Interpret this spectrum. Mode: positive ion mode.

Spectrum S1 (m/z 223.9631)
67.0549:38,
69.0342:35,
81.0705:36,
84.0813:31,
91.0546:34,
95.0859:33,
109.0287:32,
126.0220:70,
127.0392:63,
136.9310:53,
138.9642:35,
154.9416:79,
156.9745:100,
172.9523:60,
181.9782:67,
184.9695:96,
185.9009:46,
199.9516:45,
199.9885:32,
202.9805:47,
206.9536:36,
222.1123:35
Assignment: No annotation. Elutes at 0.5 min.

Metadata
Species: Mus musculus
Acquired on: Q Exactive
Sample: extract: methanol-water (1:1); material: heart slices; method: C8 column, positive mode, Q Exactive; latitude and longitude as deposited: 35.19 N, 97.44 W
Dataset: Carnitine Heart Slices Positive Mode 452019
